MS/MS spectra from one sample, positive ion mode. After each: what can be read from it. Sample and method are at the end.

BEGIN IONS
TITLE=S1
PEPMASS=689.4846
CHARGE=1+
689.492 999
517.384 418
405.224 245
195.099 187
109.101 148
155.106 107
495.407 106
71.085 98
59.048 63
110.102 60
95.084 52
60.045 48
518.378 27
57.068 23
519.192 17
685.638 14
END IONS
Fragments with one fitting formula: 109.101 C8H13+, 71.085 C5H11+, 60.045 C2H6NO+, 59.048 C3H7O+. No confident formula. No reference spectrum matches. tR 13.3 min.

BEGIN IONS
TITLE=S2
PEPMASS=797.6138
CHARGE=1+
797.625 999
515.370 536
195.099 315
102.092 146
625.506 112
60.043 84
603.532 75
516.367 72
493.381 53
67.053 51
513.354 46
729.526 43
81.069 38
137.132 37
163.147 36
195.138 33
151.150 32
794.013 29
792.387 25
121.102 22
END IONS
Fragments with one fitting formula: 137.132 C10H17+, 81.069 C6H9+. No confident formula. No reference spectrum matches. tR 12.9 min.

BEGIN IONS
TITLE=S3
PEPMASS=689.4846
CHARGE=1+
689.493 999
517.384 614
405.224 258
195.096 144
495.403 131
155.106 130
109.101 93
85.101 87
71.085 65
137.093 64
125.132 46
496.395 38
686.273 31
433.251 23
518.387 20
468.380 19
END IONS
Fragments with one fitting formula: 125.132 C9H17+, 109.101 C8H13+, 85.101 C6H13+, 71.085 C5H11+. No confident formula. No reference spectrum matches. tR 13.3 min.

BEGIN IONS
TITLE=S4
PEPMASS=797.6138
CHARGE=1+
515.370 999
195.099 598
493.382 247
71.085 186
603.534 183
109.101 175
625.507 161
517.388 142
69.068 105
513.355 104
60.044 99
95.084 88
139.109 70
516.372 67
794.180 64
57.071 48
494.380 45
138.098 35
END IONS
Fragments with one fitting formula: 109.101 C8H13+, 71.085 C5H11+, 60.044 C2H6NO+. No confident formula. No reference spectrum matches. tR 12.9 min.

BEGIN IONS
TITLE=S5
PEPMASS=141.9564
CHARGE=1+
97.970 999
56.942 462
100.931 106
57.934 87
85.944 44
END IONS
Likely inorganic or metal-containing ion. tR 13.4 min.

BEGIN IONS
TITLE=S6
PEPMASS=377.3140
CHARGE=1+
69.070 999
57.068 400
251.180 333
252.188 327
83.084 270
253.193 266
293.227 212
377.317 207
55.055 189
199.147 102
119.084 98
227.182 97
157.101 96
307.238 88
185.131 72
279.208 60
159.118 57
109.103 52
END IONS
Fragments with one fitting formula: 157.101 C12H13+, 69.070 C5H9+, 55.055 C4H7+. No confident formula. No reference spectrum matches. tR 12.5 min.

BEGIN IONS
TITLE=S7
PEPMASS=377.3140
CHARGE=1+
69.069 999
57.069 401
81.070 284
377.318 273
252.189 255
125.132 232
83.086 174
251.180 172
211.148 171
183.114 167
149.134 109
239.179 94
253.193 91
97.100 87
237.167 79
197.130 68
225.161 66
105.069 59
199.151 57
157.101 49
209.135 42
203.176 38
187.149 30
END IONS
Fragments with one fitting formula: 125.132 C9H17+, 105.069 C8H9+, 83.086 C6H11+, 81.070 C6H9+, 69.069 C5H9+, 57.069 C4H9+. Formula candidates: C23H41N2O2+, score 0.21. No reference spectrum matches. tR 12.5 min.

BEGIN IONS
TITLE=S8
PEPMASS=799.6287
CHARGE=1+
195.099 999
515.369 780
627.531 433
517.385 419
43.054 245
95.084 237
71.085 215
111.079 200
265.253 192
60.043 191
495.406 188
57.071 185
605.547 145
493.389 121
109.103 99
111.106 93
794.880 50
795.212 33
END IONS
Fragments with one fitting formula: 71.085 C5H11+, 57.071 C4H9+, 43.054 C3H7+. No confident formula. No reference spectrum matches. tR 13.3 min.

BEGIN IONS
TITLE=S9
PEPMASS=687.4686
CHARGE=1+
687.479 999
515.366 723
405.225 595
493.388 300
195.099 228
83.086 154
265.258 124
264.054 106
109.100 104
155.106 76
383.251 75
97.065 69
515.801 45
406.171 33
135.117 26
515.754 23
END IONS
Fragments with one fitting formula: 97.065 C6H9O+, 83.086 C6H11+. No confident formula. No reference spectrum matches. tR 12.9 min.

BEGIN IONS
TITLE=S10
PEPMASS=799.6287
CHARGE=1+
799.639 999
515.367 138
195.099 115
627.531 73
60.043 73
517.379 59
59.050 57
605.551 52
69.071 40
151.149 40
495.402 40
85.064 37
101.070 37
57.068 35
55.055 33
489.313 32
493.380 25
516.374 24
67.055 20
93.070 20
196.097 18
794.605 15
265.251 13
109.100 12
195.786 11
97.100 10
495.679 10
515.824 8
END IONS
Fragments with one fitting formula: 151.149 C11H19+, 101.070 C4H9N2O+, 97.100 C7H13+, 93.070 C7H9+, 69.071 C5H9+, 67.055 C5H7+, 59.050 C3H7O+, 55.055 C4H7+. No confident formula. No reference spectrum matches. tR 13.2 min.

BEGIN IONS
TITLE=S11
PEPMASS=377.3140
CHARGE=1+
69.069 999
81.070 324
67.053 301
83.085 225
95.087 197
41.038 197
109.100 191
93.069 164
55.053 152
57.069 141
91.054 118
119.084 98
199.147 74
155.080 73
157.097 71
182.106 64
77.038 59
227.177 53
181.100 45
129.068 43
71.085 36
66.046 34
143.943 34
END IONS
Fragments with one fitting formula: 93.069 C7H9+, 91.054 C7H7+, 83.085 C6H11+, 81.070 C6H9+, 77.038 C6H5+, 69.069 C5H9+, 57.069 C4H9+, 41.038 C3H5+. No confident formula. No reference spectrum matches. tR 12.5 min.

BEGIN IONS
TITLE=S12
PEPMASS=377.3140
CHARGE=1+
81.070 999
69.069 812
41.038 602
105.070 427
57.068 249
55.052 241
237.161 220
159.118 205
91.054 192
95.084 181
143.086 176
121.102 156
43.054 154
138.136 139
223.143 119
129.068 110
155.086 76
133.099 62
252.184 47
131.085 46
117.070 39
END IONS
Fragments with one fitting formula: 155.086 C12H11+, 143.086 C11H11+, 105.070 C8H9+, 91.054 C7H7+, 81.070 C6H9+, 69.069 C5H9+, 43.054 C3H7+, 41.038 C3H5+. Formula candidates: C23H41N2O2+, score 0.26. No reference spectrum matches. tR 12.5 min.

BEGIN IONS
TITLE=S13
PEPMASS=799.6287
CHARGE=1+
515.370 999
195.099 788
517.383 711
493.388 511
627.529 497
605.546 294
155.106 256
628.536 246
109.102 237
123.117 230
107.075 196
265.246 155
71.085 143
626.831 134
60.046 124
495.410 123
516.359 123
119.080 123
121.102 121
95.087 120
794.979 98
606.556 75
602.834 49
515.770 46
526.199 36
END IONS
Fragments with one fitting formula: 123.117 C9H15+, 109.102 C8H13+, 71.085 C5H11+. No confident formula. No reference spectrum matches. tR 13.3 min.

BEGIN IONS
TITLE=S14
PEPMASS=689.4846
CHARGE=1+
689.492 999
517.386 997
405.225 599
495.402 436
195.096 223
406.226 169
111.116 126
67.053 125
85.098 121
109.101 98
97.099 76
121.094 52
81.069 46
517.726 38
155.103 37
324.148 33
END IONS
Fragments with one fitting formula: 111.116 C8H15+, 109.101 C8H13+. No confident formula. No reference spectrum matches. tR 13.2 min.

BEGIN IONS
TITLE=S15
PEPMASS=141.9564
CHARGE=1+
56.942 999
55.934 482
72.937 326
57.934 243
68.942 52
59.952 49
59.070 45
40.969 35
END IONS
Likely inorganic or metal-containing ion. tR 13.4 min.

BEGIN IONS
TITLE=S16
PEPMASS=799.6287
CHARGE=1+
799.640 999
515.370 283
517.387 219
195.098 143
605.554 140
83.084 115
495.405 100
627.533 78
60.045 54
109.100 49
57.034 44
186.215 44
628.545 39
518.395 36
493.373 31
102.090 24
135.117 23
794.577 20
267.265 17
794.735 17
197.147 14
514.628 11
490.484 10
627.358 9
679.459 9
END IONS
Fragments with one fitting formula: 135.117 C10H15+, 60.045 C2H6NO+, 57.034 C3H5O+. No confident formula. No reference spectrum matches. tR 13.1 min.

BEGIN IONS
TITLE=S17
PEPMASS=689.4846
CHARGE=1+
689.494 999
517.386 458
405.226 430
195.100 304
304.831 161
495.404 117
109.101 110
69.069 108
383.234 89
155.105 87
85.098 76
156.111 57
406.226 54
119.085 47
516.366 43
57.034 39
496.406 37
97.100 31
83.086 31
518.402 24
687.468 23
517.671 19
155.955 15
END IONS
Fragments with one fitting formula: 119.085 C9H11+, 109.101 C8H13+, 83.086 C6H11+, 57.034 C3H5O+. No confident formula. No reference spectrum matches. tR 13.1 min.

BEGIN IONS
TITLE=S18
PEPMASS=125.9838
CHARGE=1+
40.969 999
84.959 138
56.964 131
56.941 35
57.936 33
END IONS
Likely inorganic or metal-containing ion. tR 13.4 min.

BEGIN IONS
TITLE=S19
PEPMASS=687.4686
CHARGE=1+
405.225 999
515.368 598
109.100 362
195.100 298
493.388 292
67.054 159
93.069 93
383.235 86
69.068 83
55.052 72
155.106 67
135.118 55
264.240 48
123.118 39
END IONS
Fragments with one fitting formula: 135.118 C10H15+, 93.069 C7H9+, 67.054 C5H7+. No confident formula. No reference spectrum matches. tR 12.9 min.

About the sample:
Organism or sample type: Penicillium atrosanguineum
Acquired on: 6545 Q-TOF LC/MS
Preparation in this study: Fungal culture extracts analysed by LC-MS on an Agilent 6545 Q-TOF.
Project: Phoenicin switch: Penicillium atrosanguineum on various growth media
